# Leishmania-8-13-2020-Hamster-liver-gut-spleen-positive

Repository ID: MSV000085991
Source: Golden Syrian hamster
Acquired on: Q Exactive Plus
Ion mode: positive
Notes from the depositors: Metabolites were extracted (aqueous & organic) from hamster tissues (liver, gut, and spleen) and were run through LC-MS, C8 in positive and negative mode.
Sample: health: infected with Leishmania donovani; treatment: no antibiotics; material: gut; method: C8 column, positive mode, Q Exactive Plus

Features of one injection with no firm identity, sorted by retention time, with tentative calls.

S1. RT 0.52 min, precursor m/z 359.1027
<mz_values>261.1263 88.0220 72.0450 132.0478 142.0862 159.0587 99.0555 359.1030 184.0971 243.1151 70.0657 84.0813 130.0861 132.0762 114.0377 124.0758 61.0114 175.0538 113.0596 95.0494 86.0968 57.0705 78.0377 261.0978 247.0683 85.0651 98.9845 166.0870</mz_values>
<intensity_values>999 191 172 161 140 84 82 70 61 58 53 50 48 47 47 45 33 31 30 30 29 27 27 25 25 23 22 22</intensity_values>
Likely Phosphopantetheine, CC(C)(COP(=O)(O)O)C(O)C(=O)NCCC(=O)NCCS (C11H23N2O7PS, [M+H]+). Likely class: Organic phosphoric acids and derivatives. Estimated probability 0.80.
Candidates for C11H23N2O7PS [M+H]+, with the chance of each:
  Phosphopantetheine, CC(C)(COP(=O)(O)O)C(O)C(=O)NCCC(=O)NCCS: 80%
  not listed: 20%
Peak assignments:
  70.0657 = C4H8N+
  72.0450 = C3H6NO+
  84.0813 = C5H10N+
  88.0220 = C3H6NS+
  99.0555 = C4H7N2O+
  114.0377 = C5H8NS+
  124.0758 = C7H10NO+
  130.0861 = C6H12NO2+
  132.0478 = C5H10NOS+ (piece *CCC(=O)NCCS)
  142.0862 = C7H12NO2+
  159.0587 = C6H11N2OS+
  184.0971 = C9H14NO3+
  261.1263 = C11H21N2O3S+ (piece *CC(C)(C)C(O)C(=O)NCCC(=O)NCCS)
  359.1030 = C11H24N2O7PS+ (precursor)

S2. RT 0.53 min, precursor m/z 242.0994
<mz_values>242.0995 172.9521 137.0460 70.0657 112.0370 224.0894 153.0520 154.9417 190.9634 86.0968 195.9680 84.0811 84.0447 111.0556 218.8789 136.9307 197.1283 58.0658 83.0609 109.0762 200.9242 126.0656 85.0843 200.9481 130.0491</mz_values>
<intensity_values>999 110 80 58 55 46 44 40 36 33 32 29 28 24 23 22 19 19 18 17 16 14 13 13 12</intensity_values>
The ion is C9H17NNaO5+. A better scan would help confirm this. Estimated probability 0.95.
Peak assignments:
  58.0658 = C3H8N+
  70.0657 = C4H8N+
  84.0447 = C4H6NO+
  84.0811 = C5H10N+
  86.0968 = C5H12N+
  112.0370 = C3H7NNaO2+
  153.0520 = C6H10NaO3+ (loss of C3H7NO2)
  224.0894 = C9H15NNaO4+ (loss of H2O)
  242.0995 = C9H17NNaO5+ (precursor)

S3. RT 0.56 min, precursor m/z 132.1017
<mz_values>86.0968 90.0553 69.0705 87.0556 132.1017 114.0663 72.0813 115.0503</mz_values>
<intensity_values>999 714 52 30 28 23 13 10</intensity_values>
Tentatively Leucine, CC(C)CC(N)C(=O)O or a related isomer (C6H13NO2, [M+H]+). Likely class: Carboxylic acids and derivatives. Estimated probability 0.55.
Candidates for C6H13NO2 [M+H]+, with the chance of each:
  Leucine, CC(C)CC(N)C(=O)O: 55%
  Isoleucine, CCC(C)C(N)C(=O)O: 6%
  not listed: 39%
Peak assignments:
  69.0705 = C5H9+ (loss of CH5NO2)
  86.0968 = C5H12N+ (loss of CH2O2)
  90.0553 = C3H8NO2+ (loss of C3H6)
  132.1017 = C6H14NO2+ (precursor)

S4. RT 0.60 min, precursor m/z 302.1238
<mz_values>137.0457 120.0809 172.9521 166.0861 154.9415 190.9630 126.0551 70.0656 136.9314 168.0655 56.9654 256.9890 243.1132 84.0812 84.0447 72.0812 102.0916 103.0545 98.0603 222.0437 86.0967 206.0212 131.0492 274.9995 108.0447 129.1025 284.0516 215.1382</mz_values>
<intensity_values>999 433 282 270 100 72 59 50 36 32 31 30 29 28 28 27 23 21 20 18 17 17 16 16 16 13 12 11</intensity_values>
By mass alone: 120.0809 C8H10N+. Commonly read as 120.0809 (phenylalanine immonium), though other structures fit. Ranked ion formulas (unconfirmed): C14H24NO2S2+ 0.14. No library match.

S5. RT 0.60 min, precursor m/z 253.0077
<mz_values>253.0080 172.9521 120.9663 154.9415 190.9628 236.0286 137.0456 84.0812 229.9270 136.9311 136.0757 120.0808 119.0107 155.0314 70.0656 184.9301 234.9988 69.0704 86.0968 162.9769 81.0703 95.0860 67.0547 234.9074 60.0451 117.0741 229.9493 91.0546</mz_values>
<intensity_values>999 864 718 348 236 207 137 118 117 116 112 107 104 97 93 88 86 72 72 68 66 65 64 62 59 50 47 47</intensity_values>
Precursor loses H2O to 234.9988, H3PO4 to 155.0314, C5H8O4 to 120.9663. No formula scored well. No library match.

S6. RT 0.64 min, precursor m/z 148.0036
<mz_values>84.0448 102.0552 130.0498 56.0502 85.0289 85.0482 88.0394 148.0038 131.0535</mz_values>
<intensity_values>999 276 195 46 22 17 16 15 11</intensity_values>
The ion is C2H7NNaO3S+. This ion alone may not settle the call. Much of the strong signal is not assigned to this ion.

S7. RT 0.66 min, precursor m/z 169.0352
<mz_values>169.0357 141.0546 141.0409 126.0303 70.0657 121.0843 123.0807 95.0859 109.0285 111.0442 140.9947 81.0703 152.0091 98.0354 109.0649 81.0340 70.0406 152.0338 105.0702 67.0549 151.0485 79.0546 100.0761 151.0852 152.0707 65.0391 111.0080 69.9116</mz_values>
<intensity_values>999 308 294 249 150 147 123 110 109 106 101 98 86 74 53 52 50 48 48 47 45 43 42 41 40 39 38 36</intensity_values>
The ion is C5H5N4O3+.

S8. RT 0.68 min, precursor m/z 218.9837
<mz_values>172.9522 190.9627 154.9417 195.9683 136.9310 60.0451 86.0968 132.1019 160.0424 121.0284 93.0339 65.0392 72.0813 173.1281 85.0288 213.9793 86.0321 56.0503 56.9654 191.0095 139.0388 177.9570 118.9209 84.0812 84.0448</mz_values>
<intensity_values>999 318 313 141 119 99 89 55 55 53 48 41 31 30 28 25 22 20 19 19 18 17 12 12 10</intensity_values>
Reads as inorganic or metal-containing ion. Estimated probability 0.80.

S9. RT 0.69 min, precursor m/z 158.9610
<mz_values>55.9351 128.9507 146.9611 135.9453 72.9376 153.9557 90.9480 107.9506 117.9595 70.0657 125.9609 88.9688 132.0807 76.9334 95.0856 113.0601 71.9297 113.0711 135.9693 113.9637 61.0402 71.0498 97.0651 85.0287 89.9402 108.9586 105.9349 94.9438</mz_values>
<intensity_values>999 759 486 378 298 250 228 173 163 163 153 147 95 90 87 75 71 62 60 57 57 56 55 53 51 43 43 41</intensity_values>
Reads as inorganic or metal-containing ion. Estimated probability 0.80.

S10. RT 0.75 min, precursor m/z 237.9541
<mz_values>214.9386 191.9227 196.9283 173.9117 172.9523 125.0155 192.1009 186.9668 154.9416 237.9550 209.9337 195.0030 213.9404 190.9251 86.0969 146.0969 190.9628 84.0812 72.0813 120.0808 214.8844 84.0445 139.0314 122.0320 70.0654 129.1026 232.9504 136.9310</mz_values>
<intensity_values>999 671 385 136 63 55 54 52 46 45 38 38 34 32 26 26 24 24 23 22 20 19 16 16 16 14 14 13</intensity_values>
Reads as inorganic or metal-containing ion. Estimated probability 0.80.

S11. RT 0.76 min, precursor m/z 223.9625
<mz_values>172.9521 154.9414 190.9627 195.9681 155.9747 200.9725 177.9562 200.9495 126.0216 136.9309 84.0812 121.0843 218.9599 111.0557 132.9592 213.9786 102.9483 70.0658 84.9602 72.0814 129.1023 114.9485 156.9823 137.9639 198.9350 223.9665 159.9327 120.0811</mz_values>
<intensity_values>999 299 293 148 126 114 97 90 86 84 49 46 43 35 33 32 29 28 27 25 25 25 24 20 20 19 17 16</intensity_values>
Reads as inorganic or metal-containing ion. Estimated probability 0.80.

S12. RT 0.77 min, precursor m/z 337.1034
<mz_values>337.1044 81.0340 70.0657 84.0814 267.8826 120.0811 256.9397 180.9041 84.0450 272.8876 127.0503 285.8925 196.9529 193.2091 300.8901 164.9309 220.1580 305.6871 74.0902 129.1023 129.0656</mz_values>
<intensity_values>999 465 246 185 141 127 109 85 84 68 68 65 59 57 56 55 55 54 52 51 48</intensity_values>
By mass alone: 129.0656 C5H9N2O2+, 127.0503 C5H7N2O2+, 120.0811 C8H10N+, 84.0814 C5H10N+, 84.0450 C4H6NO+, 81.0340 C5H5O+, 70.0657 C4H8N+. Commonly read as 120.0811 (phenylalanine immonium), 84.0814 (lysine or pipecolate immonium), 84.0450 (glutamate or glutamine fragment), though other structures fit. Ranked ion formulas (unconfirmed): C16H13N6O3+ 0.09. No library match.

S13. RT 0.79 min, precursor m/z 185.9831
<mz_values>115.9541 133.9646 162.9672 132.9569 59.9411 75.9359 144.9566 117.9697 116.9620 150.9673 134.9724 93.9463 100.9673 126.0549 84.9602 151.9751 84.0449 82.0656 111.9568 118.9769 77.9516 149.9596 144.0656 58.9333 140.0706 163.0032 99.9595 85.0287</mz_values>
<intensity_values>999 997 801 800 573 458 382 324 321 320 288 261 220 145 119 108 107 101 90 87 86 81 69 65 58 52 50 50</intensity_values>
Reads as inorganic or metal-containing ion. Estimated probability 0.80.

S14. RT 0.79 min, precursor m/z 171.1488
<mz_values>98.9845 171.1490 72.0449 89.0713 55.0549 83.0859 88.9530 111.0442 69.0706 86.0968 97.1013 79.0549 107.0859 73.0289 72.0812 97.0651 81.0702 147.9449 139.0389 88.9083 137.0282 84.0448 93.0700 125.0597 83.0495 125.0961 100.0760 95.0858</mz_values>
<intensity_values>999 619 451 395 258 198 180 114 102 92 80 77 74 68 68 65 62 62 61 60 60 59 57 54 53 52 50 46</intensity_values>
The ion is C9H19N2O+. A better scan would help confirm this. Estimated probability 0.92.
Peak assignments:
  55.0549 = C4H7+
  69.0706 = C5H9+
  72.0449 = C3H6NO+ (loss of C6H13N)
  72.0812 = C4H10N+ (loss of C5H9NO)
  79.0549 = C6H7+ (loss of C3H12N2O)
  81.0702 = C6H9+ (loss of C3H10N2O)
  83.0495 = C5H7O+ (loss of C4H12N2)
  83.0859 = C6H11+ (loss of C3H8N2O)
  84.0448 = C4H6NO+ (loss of C5H13N)
  86.0968 = C5H12N+ (loss of C4H7NO)
  89.0713 = C3H9N2O+ (loss of C6H10)
  93.0700 = C7H9+ (loss of C2H10N2O)
  95.0858 = C7H11+ (loss of C2H8N2O)
  97.0651 = C6H9O+ (loss of C3H10N2)
  97.1013 = C7H13+ (loss of C2H6N2O)
  100.0760 = C5H10NO+ (loss of C4H9N)
  107.0859 = C8H11+ (loss of CH8N2O)
  125.0961 = C8H13O+ (loss of CH6N2)
  171.1490 = C9H19N2O+ (precursor)

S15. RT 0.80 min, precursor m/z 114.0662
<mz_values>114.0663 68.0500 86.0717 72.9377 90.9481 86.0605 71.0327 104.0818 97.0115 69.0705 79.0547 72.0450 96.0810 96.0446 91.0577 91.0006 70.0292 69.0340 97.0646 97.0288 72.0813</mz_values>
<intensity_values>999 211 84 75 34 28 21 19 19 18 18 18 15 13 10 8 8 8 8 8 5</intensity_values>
The ion is C4H8N3O+.

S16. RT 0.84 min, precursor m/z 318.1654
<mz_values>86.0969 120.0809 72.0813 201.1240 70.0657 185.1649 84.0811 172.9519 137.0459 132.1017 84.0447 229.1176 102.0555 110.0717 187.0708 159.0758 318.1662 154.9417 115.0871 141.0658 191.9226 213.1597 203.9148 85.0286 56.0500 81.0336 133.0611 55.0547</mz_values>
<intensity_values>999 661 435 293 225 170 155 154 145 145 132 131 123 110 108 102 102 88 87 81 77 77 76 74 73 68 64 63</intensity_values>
Best ion formula, uncertain: C13H24N3O6+. Estimated probability 0.65.
Peak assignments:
  55.0547 = C4H7+
  56.0500 = C3H6N+
  70.0657 = C4H8N+
  72.0813 = C4H10N+
  81.0336 = C5H5O+
  84.0447 = C4H6NO+
  84.0811 = C5H10N+
  85.0286 = C4H5O2+
  86.0969 = C5H12N+
  102.0555 = C4H8NO2+
  110.0717 = C5H8N3+
  115.0871 = C5H11N2O+
  120.0809 = C8H10N+
  132.1017 = C6H14NO2+
  133.0611 = C4H9N2O3+
  141.0658 = C6H9N2O2+
  185.1649 = C10H21N2O+
  187.0708 = C7H11N2O4+
  201.1240 = C9H17N2O3+
  213.1597 = C11H21N2O2+
  318.1662 = C13H24N3O6+ (precursor)

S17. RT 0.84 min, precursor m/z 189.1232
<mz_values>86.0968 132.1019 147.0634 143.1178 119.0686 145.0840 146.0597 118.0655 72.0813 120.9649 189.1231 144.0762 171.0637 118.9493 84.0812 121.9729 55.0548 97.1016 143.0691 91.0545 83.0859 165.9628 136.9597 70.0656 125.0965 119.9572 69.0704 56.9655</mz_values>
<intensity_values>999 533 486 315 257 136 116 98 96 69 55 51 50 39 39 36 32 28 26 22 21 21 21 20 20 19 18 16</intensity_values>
Tentatively Gly-Ile, CCC(C)C(NC(=O)CN)C(=O)O or a related isomer (C8H16N2O3, [M+H]+). Likely class: Carboxylic acids and derivatives. Estimated probability 0.58.
Candidates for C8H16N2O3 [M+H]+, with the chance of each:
  Gly-Leu, CC(C)CC(NC(=O)CN)C(=O)O: 30%
  Gly-Ile, CCC(C)C(NC(=O)CN)C(=O)O: 11%
  not listed: 59%
Peak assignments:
  72.0813 = C4H10N+
  86.0968 = C5H12N+
  118.0655 = C8H8N+ (loss of H9NO3)
  132.1019 = C6H14NO2+ (loss of C2H3NO)
  143.1178 = C7H15N2O+ (loss of CH2O2)
  189.1231 = C8H17N2O3+ (precursor)

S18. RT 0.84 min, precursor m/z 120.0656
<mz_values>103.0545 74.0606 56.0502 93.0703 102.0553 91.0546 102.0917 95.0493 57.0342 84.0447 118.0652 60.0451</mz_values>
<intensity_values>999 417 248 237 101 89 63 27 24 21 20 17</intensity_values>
The ion is C4H10NO3+.

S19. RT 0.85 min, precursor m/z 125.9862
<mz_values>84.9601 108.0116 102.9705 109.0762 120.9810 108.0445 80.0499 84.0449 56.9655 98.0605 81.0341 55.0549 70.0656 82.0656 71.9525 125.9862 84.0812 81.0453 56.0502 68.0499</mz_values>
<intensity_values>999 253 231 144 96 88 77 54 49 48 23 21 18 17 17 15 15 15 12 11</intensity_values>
Reads as calcium adduct ion (CaC3H4NO2+). Estimated probability 0.65.
